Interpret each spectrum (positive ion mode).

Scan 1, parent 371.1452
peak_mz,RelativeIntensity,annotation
210.149,1.00,C12H20NO2+
354.239,0.43,
337.213,0.29,
227.176,0.26,
180.065,0.23,C9H10NO3+
244.202,0.22,
128.071,0.19,C6H10NO2+
182.154,0.18,C11H20NO+
198.076,0.14,C9H12NO4+
100.112,0.13,C6H14N+
336.228,0.09,
111.044,0.08,C6H7O2+
228.160,0.08,
209.165,0.07,C12H21N2O+
166.050,0.06,C8H8NO3+
353.134,0.06,C16H21N2O7+ (loss of H2O)
138.055,0.05,C7H8NO2+
100.076,0.05,C5H10NO+
Annotation: Ion formula probably C16H23N2O8+. A better scan would help confirm this. Confidence 0.88. Elutes at 181 s.

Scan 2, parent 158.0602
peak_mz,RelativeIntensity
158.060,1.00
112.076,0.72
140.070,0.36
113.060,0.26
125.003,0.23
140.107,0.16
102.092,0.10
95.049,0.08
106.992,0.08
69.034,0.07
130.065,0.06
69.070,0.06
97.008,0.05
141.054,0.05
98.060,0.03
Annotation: The ion is C10H8NO+. Another ion of the same compound would help confirm this. Elutes at 173 s.

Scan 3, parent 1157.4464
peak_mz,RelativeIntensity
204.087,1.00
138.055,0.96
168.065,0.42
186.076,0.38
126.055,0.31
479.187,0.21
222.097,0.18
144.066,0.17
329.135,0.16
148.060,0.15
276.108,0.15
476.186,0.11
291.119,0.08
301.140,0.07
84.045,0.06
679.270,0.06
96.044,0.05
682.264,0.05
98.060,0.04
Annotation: Low-mass fragments fit 144.066 C6H10NO3+, 84.045 C4H6NO+. Formula: undetermined. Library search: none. Elutes at 165 s.

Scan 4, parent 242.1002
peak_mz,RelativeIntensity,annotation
242.100,1.00,C9H17NNaO5+ (precursor)
182.902,0.11,
224.090,0.07,C9H15NNaO4+ (loss of H2O)
112.037,0.06,C3H7NNaO2+
153.052,0.04,C6H10NaO3+ (loss of C3H7NO2)
93.070,0.03,C7H9+
159.969,0.02,
103.039,0.02,C4H7O3+
137.060,0.02,C8H9O2+
58.065,0.02,C3H8N+
126.091,0.01,C7H12NO+
196.097,0.01,
119.049,0.01,C8H7O+
83.049,0.01,C5H7O+
177.979,0.01,
206.080,0.01,
154.907,0.01,
141.958,0.01,
197.126,0.01,
105.044,0.01,
60.081,0.01,C3H10N+
224.068,0.01,
Annotation: The ion is C9H17NNaO5+. Confidence 0.99. Elutes at 146 s.

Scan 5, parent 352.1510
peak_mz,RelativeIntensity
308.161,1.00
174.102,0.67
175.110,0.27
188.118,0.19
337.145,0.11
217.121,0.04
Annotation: Mass differences fit CO2 to 308.161. Ranked ion formulas (unconfirmed): C16H22N3O6+ (score 0.34, explains 86%). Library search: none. Elutes at 166 s.

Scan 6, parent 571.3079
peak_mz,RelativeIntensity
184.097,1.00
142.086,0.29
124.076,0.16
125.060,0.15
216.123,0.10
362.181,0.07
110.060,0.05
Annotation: Low-mass fragments fit 125.060 C7H9O2+, 110.060 C6H8NO+. Ranked ion formulas (unconfirmed): C24H47N2O13+ (score 0.16, explains 84%). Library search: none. Elutes at 140 s.

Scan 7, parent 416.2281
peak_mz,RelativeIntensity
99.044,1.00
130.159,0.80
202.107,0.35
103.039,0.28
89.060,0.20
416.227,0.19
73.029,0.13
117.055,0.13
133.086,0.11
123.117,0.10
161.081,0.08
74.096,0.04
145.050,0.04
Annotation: Ranked ion formulas (unconfirmed): C20H34NO8+ (score 0.72, explains 97%). Assuming C20H34NO8+: fragment formulas: 202.107 C9H16NO4+, 161.081 C7H13O4+, 145.050 C6H9O4+, 133.086 C6H13O3+, 123.117 C9H15+, 117.055 C5H9O3+, 103.039 C4H7O3+, 99.044 C5H7O2+, 89.060 C4H9O2+, 73.029 C3H5O2+. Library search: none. Elutes at 201 s.

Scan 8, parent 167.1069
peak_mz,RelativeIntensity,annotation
84.960,1.00,
109.065,0.79,C7H9O+ (loss of C3H6O)
167.106,0.69,C10H15O2+ (precursor)
107.086,0.57,C8H11+ (loss of C2H4O2)
125.096,0.38,C8H13O+ (loss of C2H2O)
149.096,0.33,C10H13O+ (loss of H2O)
85.065,0.26,C5H9O+ (loss of C5H6O)
121.101,0.25,C9H13+ (loss of CH2O2)
81.070,0.23,C6H9+ (loss of C4H6O2)
123.080,0.21,C8H11O+ (loss of C2H4O)
131.085,0.20,C10H11+ (loss of 2 H2O)
93.070,0.19,C7H9+ (loss of C3H6O2)
102.971,0.18,
149.060,0.18,
97.065,0.16,C6H9O+ (loss of C4H6O)
79.054,0.16,C6H7+ (loss of C4H8O2)
95.086,0.13,C7H11+ (loss of C3H4O2)
97.101,0.11,C7H13+ (loss of C3H2O2)
91.054,0.11,C7H7+ (loss of C3H8O2)
125.060,0.10,C7H9O2+ (loss of C3H6)
121.065,0.10,C8H9O+ (loss of C2H6O)
139.075,0.08,C8H11O2+ (loss of C2H4)
Annotation: The ion is C10H15O2+. Confidence 1.00. Elutes at 178 s.

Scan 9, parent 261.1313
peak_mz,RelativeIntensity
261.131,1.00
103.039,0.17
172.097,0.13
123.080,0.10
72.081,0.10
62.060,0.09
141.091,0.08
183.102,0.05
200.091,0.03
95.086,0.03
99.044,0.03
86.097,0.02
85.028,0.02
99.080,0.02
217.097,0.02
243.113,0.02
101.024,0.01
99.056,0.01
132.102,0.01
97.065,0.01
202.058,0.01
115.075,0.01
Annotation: Low-mass fragments fit 99.056 C4H7N2O+, 97.065 C6H9O+, 95.086 C7H11+, 86.097 C5H12N+, 85.028 C4H5O2+, 72.081 C4H10N+, 62.060 C2H8NO+. Formula: undetermined. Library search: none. Elutes at 162 s.

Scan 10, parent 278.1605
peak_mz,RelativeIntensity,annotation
141.091,1.00,C8H13O2+
103.039,0.91,C4H7O3+
183.102,0.68,C10H15O3+ (loss of C2H9NO3)
123.081,0.66,C8H11O+
243.123,0.31,C12H19O5+ (loss of H2O + NH3)
141.055,0.25,C7H9O3+
225.113,0.22,C12H17O4+ (loss of 2 H2O + NH3)
97.065,0.20,C6H9O+
243.087,0.19,
165.091,0.16,C10H13O2+
207.103,0.16,C12H15O3+ (loss of H9NO3)
95.086,0.15,C7H11+
109.065,0.15,C7H9O+
139.075,0.15,C8H11O2+
169.086,0.12,C9H13O3+
199.096,0.12,C10H15O4+ (loss of C2H9NO2)
179.107,0.12,C11H15O2+ (loss of CH9NO4)
137.096,0.11,C9H13O+
99.044,0.11,C5H7O2+
179.070,0.11,C10H11O3+ (loss of C2H13NO3)
85.029,0.11,C4H5O2+
101.060,0.11,C5H9O2+
Annotation: Likely formula C12H20O6 ([M+NH4]+, ion C12H24NO6+). Confidence 0.86. Elutes at 184 s.

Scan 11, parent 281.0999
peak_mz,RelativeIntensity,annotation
136.062,1.00,C5H6N5+
162.041,0.57,C6H4N5O+
281.099,0.25,C10H13N6O4+ (precursor)
120.066,0.08,C4H10NO3+
Annotation: Tentatively 3-hydroxy-2-(7H-purin-6-ylcarbamoylamino)butanoic acid, CC(O)C(NC(=O)Nc1ncnc2nc[nH]c12)C(=O)O (C10H12N6O4, [M+H]+). Confidence 0.66. Elutes at 168 s.
Ranked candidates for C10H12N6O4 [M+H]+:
- 3-hydroxy-2-(7H-purin-6-ylcarbamoylamino)butanoic acid, CC(O)C(NC(=O)Nc1ncnc2nc[nH]c12)C(=O)O (66%)
- none of these (34%)

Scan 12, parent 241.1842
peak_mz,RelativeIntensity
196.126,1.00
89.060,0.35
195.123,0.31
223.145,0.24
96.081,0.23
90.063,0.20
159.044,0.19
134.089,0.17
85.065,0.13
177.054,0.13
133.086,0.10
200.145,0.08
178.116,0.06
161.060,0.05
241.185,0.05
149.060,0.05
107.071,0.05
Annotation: The ion is C10H26NO5+. What was isolated is the M+1 isotope of that ion. Elutes at 140 s.

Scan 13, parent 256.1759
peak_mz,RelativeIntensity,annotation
89.060,1.00,C4H9O2+
239.149,0.89,C10H23O6+ (loss of NH3)
133.086,0.63,C6H13O3+
138.055,0.13,
177.112,0.10,C8H17O4+ (loss of C2H9NO2)
151.097,0.08,C6H15O4+
238.109,0.07,
177.042,0.06,
87.044,0.04,C4H7O2+
221.082,0.04,
Annotation: [M+NH4]+ of C10H22O6, probably pentaethylene glycol, OCCOCCOCCOCCOCCO. Class: Organooxygen compounds. Confidence 0.90. Elutes at 167 s.
Ranked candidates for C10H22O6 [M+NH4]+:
- pentaethylene glycol, OCCOCCOCCOCCOCCO (90%)
- none of these (10%)

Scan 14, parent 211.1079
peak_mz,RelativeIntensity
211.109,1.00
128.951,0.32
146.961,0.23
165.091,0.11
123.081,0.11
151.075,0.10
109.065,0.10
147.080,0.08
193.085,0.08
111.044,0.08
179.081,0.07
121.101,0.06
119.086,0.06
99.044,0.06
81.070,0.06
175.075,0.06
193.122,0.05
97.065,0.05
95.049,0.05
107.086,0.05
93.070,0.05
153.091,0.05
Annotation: Mass differences fit CH4O to 179.081. Low-mass fragments fit 123.081 C8H11O+, 121.101 C9H13+, 119.086 C9H11+, 111.044 C6H7O2+, 107.086 C8H11+, 99.044 C5H7O2+, 97.065 C6H9O+, 95.049 C6H7O+, 93.070 C7H9+, 81.070 C6H9+. Formula: undetermined. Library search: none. Elutes at 170 s.

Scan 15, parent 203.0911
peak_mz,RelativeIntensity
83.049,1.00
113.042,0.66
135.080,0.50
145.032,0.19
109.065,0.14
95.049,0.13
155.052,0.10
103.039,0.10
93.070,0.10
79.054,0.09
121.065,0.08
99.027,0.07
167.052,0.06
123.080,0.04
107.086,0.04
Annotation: Ion formula probably C9H15O5+. A better scan would help confirm this. Elutes at 142 s.

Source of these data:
Study organism: Cyanobacteria
MS platform: Q Exactive
Study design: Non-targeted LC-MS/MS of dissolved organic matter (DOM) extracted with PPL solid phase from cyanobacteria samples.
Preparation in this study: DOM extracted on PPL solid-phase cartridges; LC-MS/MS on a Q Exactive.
Material: dissolved organic matter PPL extract
Extract: PPL solid phase extraction
Project: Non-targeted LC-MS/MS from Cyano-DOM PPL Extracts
Keywords: DOM, Cyanobacteria, Non-Targted MS/MS, Environmental Metabolomics
Repository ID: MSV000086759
